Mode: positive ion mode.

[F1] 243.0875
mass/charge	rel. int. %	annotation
243.0874	100	C12H11N4O2+ (precursor)
216.0766	14	C11H10N3O2+ loss of HCN
172.0867	14	C10H10N3+ loss of C2HNO2
200.0817	3	C11H10N3O+ loss of HNCO
179.1064	2
197.1167	2
198.0657	2	C11H8N3O+ loss of CH3NO
165.0907	1
218.0922	1
174.1019	1
109.1011	1
155.1064	1
123.0802	1
207.1015	1
Likely lumichrome, Cc1cc2nc3[nH]c(=O)[nH]c(=O)c3nc2cc1C or a close isomer (C12H10N4O2, [M+H]+). Class: Pteridines and derivatives. Eluted at 5.3 min.

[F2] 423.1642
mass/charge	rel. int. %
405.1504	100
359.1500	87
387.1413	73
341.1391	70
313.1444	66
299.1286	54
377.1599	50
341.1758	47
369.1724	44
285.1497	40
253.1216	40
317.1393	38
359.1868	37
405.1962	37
Likely formula C21H26O9 ([M+H]+, ion C21H27O9+). Eluted at 5.3 min.

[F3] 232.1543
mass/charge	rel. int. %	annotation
214.1216	100
214.0852	87
197.1169	71	C11H17O3+ loss of H2O + NH3
85.0647	68	C5H9O+
99.0802	65	C6H11O+
111.0801	62	C7H11O+
109.0642	59	C7H9O+
143.0702	57	C7H11O3+ loss of C4H11NO
155.0699	55	C8H11O3+ loss of C3H11NO
191.1048	54
95.0854	52	C7H11+
155.1064	50	C9H15O2+ loss of C2H7NO2
183.1010	49	C10H15O3+ loss of CH7NO
215.0902	47
Tentative composition C11H22NO4+. Eluted at 5.3 min.

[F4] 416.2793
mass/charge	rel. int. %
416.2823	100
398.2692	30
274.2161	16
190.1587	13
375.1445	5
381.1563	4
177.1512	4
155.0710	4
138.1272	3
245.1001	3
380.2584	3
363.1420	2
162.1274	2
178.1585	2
Neutral losses: H2O to 398.2692, 2 H2O to 380.2584. Candidate ion formulas, none certain: C25H38NO4+ 0.97. Top candidate: [M+H]+ of C25H37NO4. Assuming C25H38NO4+: main product ions: 398.2692 C25H36NO3+, 380.2584 C25H34NO2+, 274.2161 C18H28NO+, 190.1587 C13H20N+, 178.1585 C12H20N+, 162.1274 C11H16N+, 155.0710 C8H11O3+, 138.1272 C9H16N+. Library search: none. Eluted at 5.5 min.

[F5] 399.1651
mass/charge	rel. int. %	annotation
155.0701	100	C8H11O3+
245.1004	81
137.0595	62	C8H9O2+
335.1491	61	C18H23O6+ loss of CH2O2 + H2O
195.0648	60	C10H11O4+
167.0701	48	C9H11O3+
381.1523	48
317.1379	47	C18H21O5+ loss of CH6O4
363.1430	44	C19H23O7+ loss of 2 H2O
111.0441	44	C6H7O2+
109.0647	39	C7H9O+
227.0892	37
345.1325	36	C19H21O6+ loss of 3 H2O
149.0599	34	C9H9O2+
Likely formula C19H26O9 ([M+H]+, ion C19H27O9+). Eluted at 5.6 min.

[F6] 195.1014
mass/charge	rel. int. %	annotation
154.1224	100
107.0854	88	C8H11+ loss of C3H4O3
153.0908	87	C9H13O2+ loss of C2H2O
177.0544	57
135.0802	45	C9H11O+ loss of C2H4O2
149.0959	42	C10H13O+ loss of CH2O2
177.0906	36	C11H13O2+ loss of H2O
125.0959	32	C8H13O+ loss of C3H2O2
109.1010	31	C8H13+ loss of C3H2O3
89.0597	30
121.1009	24	C9H13+ loss of C2H2O3
195.1016	20	C11H15O3+ (precursor)
93.0698	16	C7H9+
149.0598	15	C9H9O2+ loss of C2H6O
The ion is C11H15O3+. Eluted at 5.6 min.

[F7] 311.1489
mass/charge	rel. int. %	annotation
276.1884	100
293.1379	85	C16H21O5+ loss of H2O
247.1328	74	C15H19O3+ loss of CH2O2 + H2O
275.1277	62	C16H19O4+ loss of 2 H2O
311.1479	60	C16H23O6+ (precursor)
170.1254	56
233.1171	46	C14H17O3+ loss of C2H6O3
229.1223	45	C15H17O2+ loss of CH6O4
219.1380	44	C14H19O2+ loss of C2H4O4
125.0958	42	C8H13O+
205.1225	41	C13H17O2+
265.1427	39	C15H21O4+ loss of CH2O2
126.0994	35
121.0647	33	C8H9O+
Likely formula C16H22O6 ([M+H]+, ion C16H23O6+). Eluted at 5.7 min.

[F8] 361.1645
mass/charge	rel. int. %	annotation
299.2044	100
345.1703	65
299.1642	47	C19H23O3+ loss of CH2O3
327.1592	46
345.1324	43	C19H21O6+ loss of CH4
317.1751	34	C19H25O4+ loss of CO2
285.1488	29	C18H21O3+ loss of C2H4O3
299.1282	27	C18H19O4+ loss of C2H6O2
271.1678	26
317.1383	25	C18H21O5+ loss of C2H4O
257.1537	24	C17H21O2+
281.1533	24	C19H21O2+ loss of CH4O4
303.1596	23	C18H23O4+ loss of C2H2O2
215.1069	22	C14H15O2+
Likely formula C20H24O6 ([M+H]+, ion C20H25O6+). Eluted at 6.2 min.

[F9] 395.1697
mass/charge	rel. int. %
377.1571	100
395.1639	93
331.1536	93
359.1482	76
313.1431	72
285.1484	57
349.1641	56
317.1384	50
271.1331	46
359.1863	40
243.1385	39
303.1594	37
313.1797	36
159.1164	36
Neutral losses: 2 H2O to 359.1482, CH2O2 to 349.1641, CH2O2 + H2O to 331.1536. Low-mass fragments fit 159.1164 C12H15+. Formula: undetermined. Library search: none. Eluted at 6.2 min.

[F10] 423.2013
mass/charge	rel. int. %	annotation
229.1419	100
405.1942	47
423.2070	45
359.1856	44	C21H27O5+ loss of CH2O2 + H2O
341.1742	43	C21H25O4+ loss of CH6O4
387.1758	39
109.0645	33	C7H9O+
121.1010	33	C9H13+
119.0854	32	C9H11+
95.0854	31	C7H11+
81.0701	29	C6H9+
345.2023	29
363.2177	28
107.0853	27	C8H11+
Tentative composition C22H31O8+. Eluted at 7.0 min.

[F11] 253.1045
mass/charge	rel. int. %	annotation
253.1044	100	C11H18NaO5+ (precursor)
235.1326	14
175.1115	9
193.1221	9
207.1376	8
221.1170	8
133.1011	7	C10H13+
189.1272	7
217.1223	7
119.0855	7	C9H11+
179.1066	7	C11H15O2+ loss of H3NaO3
107.0854	6	C8H11+
123.0803	6	C8H11O+
147.1166	6
Tentative composition C11H18NaO5+. Eluted at 7.1 min.

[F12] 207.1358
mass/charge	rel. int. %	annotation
207.1364	100	C11H20NaO2+ (precursor)
189.1271	54
139.1115	38	C9H15O+ loss of C2H5NaO
147.0802	30
121.1010	24	C9H13+ loss of C2H7NaO2
147.1167	22	C11H15+ loss of H5NaO2
189.0910	20
165.0909	20
119.0854	19	C9H11+ loss of C2H9NaO2
165.1272	18	C11H17O+ loss of H3NaO
151.0751	16
107.0854	15	C8H11+
109.0647	15	C7H9O+ loss of C4H11NaO
97.0648	14	C6H9O+
Likely formula C11H20O2 ([M+Na]+, ion C11H20NaO2+). Another ion of the same compound would help confirm this. Eluted at 7.2 min.

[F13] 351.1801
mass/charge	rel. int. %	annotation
333.1703	100	C19H25O5+ loss of H2O
351.1801	72	C19H27O6+ (precursor)
287.1650	69
125.0960	67	C8H13O+
169.1221	55	C10H17O2+
315.1596	54	C19H23O4+ loss of 2 H2O
97.1011	42	C7H13+
305.1756	42
269.1544	41
259.1689	38	C17H23O2+ loss of C2H4O4
107.0853	36	C8H11+
273.1490	34	C17H21O3+ loss of C2H6O3
333.2076	30
241.1586	29	C17H21O+
Likely formula C19H26O6 ([M+H]+, ion C19H27O6+). Eluted at 7.3 min.

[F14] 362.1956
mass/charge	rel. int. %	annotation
345.1704	100
299.1648	64	C19H23O3+ loss of CH5NO2
317.1739	56	C19H25O4+ loss of CH3NO
327.1594	54	C20H23O4+ loss of H2O + NH3
285.1492	43	C18H21O3+ loss of C2H7NO2
271.1700	35	C18H23O2+ loss of C2H5NO3
157.1010	34	C12H13+
281.1540	32	C19H21O2+ loss of CH7NO3
257.1544	31	C17H21O2+
303.1598	30	C18H23O4+ loss of C2H5NO
171.1165	29	C13H15+
119.0855	27	C9H11+
107.0854	24	C8H11+
93.0697	23	C7H9+
Likely formula C20H24O5 ([M+NH4]+, ion C20H28NO5+). Eluted at 7.4 min.

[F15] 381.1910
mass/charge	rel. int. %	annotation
143.1065	100	C8H15O2+
363.1807	46	C20H27O6+ loss of H2O
345.1702	39	C20H25O5+ loss of 2 H2O
381.1937	38	C20H29O7+ (precursor)
317.1753	37	C19H25O4+ loss of CH2O2 + H2O
335.1866	28
299.1649	27	C19H23O3+ loss of CH6O4
303.1595	27	C18H23O4+ loss of C2H6O3
257.1534	27	C17H21O2+
107.0855	26	C8H11+
133.1011	24	C10H13+
285.1492	24	C18H21O3+ loss of C2H8O4
321.1714	23
159.1165	22	C12H15+
Likely formula C20H28O7 ([M+H]+, ion C20H29O7+). Eluted at 7.5 min.

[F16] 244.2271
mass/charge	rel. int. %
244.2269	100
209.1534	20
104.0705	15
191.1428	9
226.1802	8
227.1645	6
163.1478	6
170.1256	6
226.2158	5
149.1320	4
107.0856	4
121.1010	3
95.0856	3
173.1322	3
The ion is C14H30NO2+. Eluted at 7.6 min.

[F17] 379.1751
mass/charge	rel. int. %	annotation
379.1726	100	C20H27O7+ (precursor)
229.1423	72	C12H21O4+
361.1634	67	C20H25O6+ loss of H2O
361.2019	50
343.1908	48
315.1956	46
297.1848	45
315.1586	44	C19H23O4+ loss of CH2O2 + H2O
301.1433	41	C18H21O4+ loss of C2H6O3
119.0854	40	C9H11+
107.0853	36	C8H11+
109.0646	35	C7H9O+
269.1534	33	C18H21O2+
255.1375	33	C17H19O2+
Likely formula C20H26O7 ([M+H]+, ion C20H27O7+). Eluted at 7.7 min.
Chance of each structure for C20H26O7 [M+H]+: 31% Chaparrinone, CC1=CC(=O)C(O)C2(C)C1CC1OC(=O)CC3C(C)C(O)C4(O)OCC13C42; 5% CC1COC2C1C13OC4OC(=O)CC45C(C(C)(C)C)CC(OC1=O)C35C2O; 64% something else

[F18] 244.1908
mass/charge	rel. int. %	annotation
212.1644	100	C12H22NO2+ loss of CH4O
149.1324	32	C11H17+ loss of C2H9NO3
209.1537	24	C13H21O2+ loss of H2O + NH3
166.1588	19	C11H20N+ loss of C2H6O3
83.0856	18	C6H11+
135.1167	17	C10H15+
191.1792	16
167.1431	14	C11H19O+ loss of C2H7NO2
97.1011	13	C7H13+
209.1894	12
95.0854	12	C7H11+
81.0701	11	C6H9+
93.0699	11	C7H9+
121.1012	11	C9H13+
Likely formula C13H25NO3 ([M+H]+, ion C13H26NO3+). Eluted at 8.3 min.

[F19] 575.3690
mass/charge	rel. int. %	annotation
575.3686	100	C32H51N2O7+ (precursor)
557.3586	28	C32H49N2O6+ loss of H2O
539.3504	11
119.0854	4	C9H11+
81.0700	4	C6H9+
95.0490	3	C6H7O+
135.0811	3	C9H11O+
177.0911	3	C11H13O2+
121.0645	3	C8H9O+
95.0854	3	C7H11+
109.1007	3	C8H13+
133.1007	3	C10H13+
131.0856	3	C10H11+
93.0699	3	C7H9+
Tentative composition C32H51N2O7+. Eluted at 8.4 min.

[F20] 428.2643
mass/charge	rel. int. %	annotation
165.0910	100	C10H13O2+
197.1170	62	C11H17O3+
109.0648	27	C7H9O+
95.0490	26	C6H7O+
83.0493	24	C5H7O+
157.0859	19	C8H13O3+
95.0853	19	C7H11+
214.1435	18	C11H20NO3+
125.0596	17	C7H9O2+
317.2093	16
387.1808	16
107.0856	16	C8H11+
392.2429	13	C22H34NO5+ loss of 2 H2O
285.1844	13	C19H25O2+
Likely formula C22H37NO7 ([M+H]+, ion C22H38NO7+). Eluted at 8.5 min.

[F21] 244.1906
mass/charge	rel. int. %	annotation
86.0601	100	C4H8NO+
226.1802	81	C13H24NO2+ loss of H2O
212.1643	21	C12H22NO2+ loss of CH4O
180.1745	18	C12H22N+ loss of CH2O2 + H2O
203.1052	12
95.0855	10	C7H11+
244.1911	10	C13H26NO3+ (precursor)
163.1481	9	C12H19+ loss of CH7NO3
121.1009	9	C9H13+
81.0701	9	C6H9+
107.0852	8	C8H11+
97.1014	8	C7H13+
118.0859	7	C5H12NO2+
169.0860	7
[M+H]+ of C13H25NO3; a weak lead is N-Undecanoylglycine, CCCCCCCCCCC(=O)NCC(=O)O or something close to it. Eluted at 9.1 min.

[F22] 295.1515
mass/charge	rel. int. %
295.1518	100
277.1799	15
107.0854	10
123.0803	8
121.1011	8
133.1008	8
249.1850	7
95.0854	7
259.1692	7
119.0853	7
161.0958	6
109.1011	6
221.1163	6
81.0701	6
Low-mass fragments fit 133.1008 C10H13+, 123.0803 C8H11O+, 121.1011 C9H13+, 119.0853 C9H11+, 109.1011 C8H13+, 107.0854 C8H11+, 95.0854 C7H11+, 81.0701 C6H9+. Formula: undetermined. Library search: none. Eluted at 9.1 min.

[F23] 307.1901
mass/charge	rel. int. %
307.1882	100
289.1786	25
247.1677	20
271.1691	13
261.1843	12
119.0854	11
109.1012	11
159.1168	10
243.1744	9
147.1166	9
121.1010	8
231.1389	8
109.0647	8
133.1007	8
Neutral losses: H2O to 289.1786, 2 H2O to 271.1691, CH2O2 to 261.1843, C2H4O2 to 247.1677. Low-mass fragments fit 159.1168 C12H15+, 147.1166 C11H15+, 133.1007 C10H13+, 121.1010 C9H13+, 119.0854 C9H11+, 109.1012 C8H13+, 109.0647 C7H9O+. Formula: undetermined. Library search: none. Eluted at 9.3 min.

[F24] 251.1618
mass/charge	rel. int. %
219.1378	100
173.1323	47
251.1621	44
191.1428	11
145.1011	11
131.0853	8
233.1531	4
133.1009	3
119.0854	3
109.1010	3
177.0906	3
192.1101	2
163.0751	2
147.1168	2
Formula: undetermined. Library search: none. Eluted at 9.6 min.

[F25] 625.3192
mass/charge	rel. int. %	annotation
625.3211	100	C30H50NaO12+ (precursor)
81.0700	29	C6H9+
95.0855	29	C7H11+
437.2151	22	C21H34NaO8+
121.1012	21	C9H13+
109.1014	20	C8H13+
135.1167	19	C10H15+
93.0699	18	C7H9+
107.0855	15	C8H11+
133.1012	14	C10H13+
211.0946	14	C9H16NaO4+
131.0857	13	C10H11+
119.0855	12	C9H11+
91.0543	11	C7H7+
Tentative composition C30H50NaO12+. Eluted at 9.6 min.

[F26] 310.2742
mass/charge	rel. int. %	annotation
265.1797	100
81.0700	38	C6H9+
292.2630	26	C19H34NO+ loss of H2O
95.0854	26	C7H11+
86.0601	21	C4H8NO+
184.2058	15	C12H26N+
155.1427	14	C10H19O+
109.1012	12	C8H13+
145.1012	11	C11H13+
93.0699	9	C7H9+
121.1007	8	C9H13+
107.0852	8	C8H11+
149.0955	7	C10H13O+
105.0696	7	C8H9+
The ion is C19H36NO2+. Eluted at 9.7 min.

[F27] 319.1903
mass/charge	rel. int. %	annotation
319.1886	100	C19H27O4+ (precursor)
301.2162	28
301.1793	23	C19H25O3+ loss of H2O
81.0699	22	C6H9+
107.0855	20	C8H11+
95.0855	20	C7H11+
121.1010	19	C9H13+
119.0855	17	C9H11+
93.0698	17	C7H9+
273.1850	17	C18H25O2+ loss of CH2O2
159.1169	16	C12H15+
109.1012	15	C8H13+
171.1167	14	C13H15+
145.1012	13	C11H13+
The ion is C19H27O4+. Eluted at 9.9 min.

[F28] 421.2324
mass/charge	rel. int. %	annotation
421.2321	100	C18H39NaO7P+ (precursor)
341.2661	29	C18H38NaO4+ loss of HPO3
146.9816	29	C2H5NaO4P+
321.1434	27	C12H27NaO6P+
221.0549	8	C6H15NaO5P+
203.0440	4	C6H13NaO4P+
141.0883	1	C6H14NaO2+
109.1010	1	C8H13+
95.0853	1	C7H11+
93.0696	1
385.2004	1
145.1015	1
107.0855	1
188.0069	1
[M+Na]+ of C18H39O7P, probably Tri(butoxyethyl)phosphate, CCCCOCCOP(=O)(OCCOCCCC)OCCOCCCC. Class: Organic phosphoric acids and derivatives. Eluted at 10.5 min.
Chance of each structure for C18H39O7P [M+Na]+: 86% Tri(butoxyethyl)phosphate, CCCCOCCOP(=O)(OCCOCCCC)OCCOCCCC; 14% something else

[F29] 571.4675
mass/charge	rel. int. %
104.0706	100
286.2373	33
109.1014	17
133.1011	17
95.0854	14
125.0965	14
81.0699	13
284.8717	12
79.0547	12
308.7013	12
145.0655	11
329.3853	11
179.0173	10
Candidate ion formulas, none certain: C32H63N2O6+ 0.73. Assuming C32H63N2O6+: fragments: 286.2373 C16H32NO3+, 145.0655 C10H9O+, 133.1011 C10H13+, 125.0965 C8H13O+, 109.1014 C8H13+, 104.0706 C4H10NO2+, 95.0854 C7H11+, 81.0699 C6H9+, 79.0547 C6H7+. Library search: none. Eluted at 10.7 min.

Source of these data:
Source given for the study: environmental samples
Instrument: Q Exactive
Preparation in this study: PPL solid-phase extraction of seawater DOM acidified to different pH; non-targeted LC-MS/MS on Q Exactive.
Sample: treatment: sample pH 3 before extraction; setting: coastal pier, seawater; extract: PPL solid-phase extraction at pH 3; material: seawater dissolved organic matter
Project: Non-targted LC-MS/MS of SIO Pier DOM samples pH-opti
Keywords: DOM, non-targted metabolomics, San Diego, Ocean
